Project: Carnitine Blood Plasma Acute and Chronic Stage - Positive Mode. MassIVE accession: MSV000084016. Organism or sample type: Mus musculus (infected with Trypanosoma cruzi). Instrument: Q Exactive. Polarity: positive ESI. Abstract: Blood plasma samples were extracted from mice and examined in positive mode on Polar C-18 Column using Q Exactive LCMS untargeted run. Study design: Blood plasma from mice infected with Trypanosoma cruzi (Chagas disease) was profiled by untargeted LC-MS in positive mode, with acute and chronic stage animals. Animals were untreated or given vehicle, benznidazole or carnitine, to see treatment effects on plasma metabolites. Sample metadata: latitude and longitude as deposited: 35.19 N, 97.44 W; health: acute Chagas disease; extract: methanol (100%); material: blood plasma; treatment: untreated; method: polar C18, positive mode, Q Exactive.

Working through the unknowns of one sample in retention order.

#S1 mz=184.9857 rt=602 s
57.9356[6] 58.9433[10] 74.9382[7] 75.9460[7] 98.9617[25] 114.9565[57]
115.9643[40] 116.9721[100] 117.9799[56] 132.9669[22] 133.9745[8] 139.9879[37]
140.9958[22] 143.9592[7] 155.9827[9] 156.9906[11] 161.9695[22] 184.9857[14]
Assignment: Likely inorganic or metal-containing ion.

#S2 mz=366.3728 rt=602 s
55.0549[23](C4H7+) 57.0706[35](C4H9+) 67.0549[8](C5H7+) 69.0705[59](C5H9+) 71.0862[17](C5H11+) 81.0704[28](C6H9+)
83.0860[40](C6H11+) 93.0703[7](C7H9+) 95.0859[23](C7H11+) 97.0655[8](C6H9O+) 97.1017[32](C7H13+) 107.0857[7](C8H11+)
111.0809[8](C7H11O+) 135.1171[19](C10H15+) 149.1324[7](C11H17+) 331.3350[16] 349.3471[40](C24H45O+ (NH3 lost)) 366.3724[100](precursor)
Assignment: C24H48NO+; most likely C24H47NO as [M+H]+. No structure assigned. Likely class: Fatty Acyls.

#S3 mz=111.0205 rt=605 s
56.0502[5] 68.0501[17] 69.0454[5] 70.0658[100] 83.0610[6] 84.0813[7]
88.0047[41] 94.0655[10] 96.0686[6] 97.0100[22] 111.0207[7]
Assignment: No confident formula. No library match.

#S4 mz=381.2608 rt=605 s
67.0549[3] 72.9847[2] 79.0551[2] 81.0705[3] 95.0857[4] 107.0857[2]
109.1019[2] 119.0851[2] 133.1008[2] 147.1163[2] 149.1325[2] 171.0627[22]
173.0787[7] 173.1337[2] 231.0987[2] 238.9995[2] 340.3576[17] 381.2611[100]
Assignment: By mass alone: 173.1337 C13H17+, 149.1325 C11H17+, 109.1019 C8H13+, 107.0857 C8H11+, 95.0857 C7H11+, 81.0705 C6H9+, 79.0551 C6H7+, 67.0549 C5H7+. No confident formula. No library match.

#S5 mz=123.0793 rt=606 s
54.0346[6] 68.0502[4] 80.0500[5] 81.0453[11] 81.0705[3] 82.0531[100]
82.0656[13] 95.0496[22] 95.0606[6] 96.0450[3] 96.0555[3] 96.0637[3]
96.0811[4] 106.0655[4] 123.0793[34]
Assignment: By mass alone: 95.0606 C5H7N2+, 95.0496 C6H7O+, 82.0656 C5H8N+, 81.0453 C4H5N2+, 80.0500 C5H6N+, 54.0346 C3H4N+. No confident formula. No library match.

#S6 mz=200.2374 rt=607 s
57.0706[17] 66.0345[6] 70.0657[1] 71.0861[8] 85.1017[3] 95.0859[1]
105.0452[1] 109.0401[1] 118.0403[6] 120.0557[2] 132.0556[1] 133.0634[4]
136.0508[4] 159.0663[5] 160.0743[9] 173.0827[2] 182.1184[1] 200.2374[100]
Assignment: The ion is C13H30N+.

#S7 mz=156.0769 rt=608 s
56.0502[11](C3H6N+) 58.0659[22](C3H8N+ (C3H2N2O2 lost)) 69.0454[71](C3H5N2+ (C3H5NO2 lost)) 70.0658[14](C4H8N+ (C2H2N2O2 lost)) 72.0813[15](C4H10N+ (C2N2O2 lost)) 97.0764[19](C5H9N2+ (CHNO2 lost))
98.0479[33] 98.0968[38] 110.0716[100](C5H8N3+ histidine immonium) 111.0920[12] 112.0873[14](C5H10N3+ (CO2 lost)) 113.1075[11]
114.0667[13](C4H8N3O+ (C2H2O lost)) 114.1030[8] 115.1064[8] 139.0736[21](C6H9N3O+•) 139.1230[15] 156.0767[64](precursor)
Assignment: Likely histidine, NC(Cc1c[nH]cn1)C(=O)O (C6H9N3O2, [M+H]+).
Possible structures for C6H9N3O2 [M+H]+ (probability): histidine, NC(Cc1c[nH]cn1)C(=O)O (71%); not listed (29%)

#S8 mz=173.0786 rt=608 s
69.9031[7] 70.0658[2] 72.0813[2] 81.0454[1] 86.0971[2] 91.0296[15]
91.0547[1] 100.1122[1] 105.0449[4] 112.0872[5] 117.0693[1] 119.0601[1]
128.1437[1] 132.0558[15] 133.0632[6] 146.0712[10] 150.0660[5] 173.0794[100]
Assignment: By mass alone: 119.0601 C7H7N2+, 112.0872 C5H10N3+, 105.0449 C6H5N2+, 91.0296 C5H3N2+, 81.0454 C4H5N2+, 70.0658 C4H8N+. No confident formula. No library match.
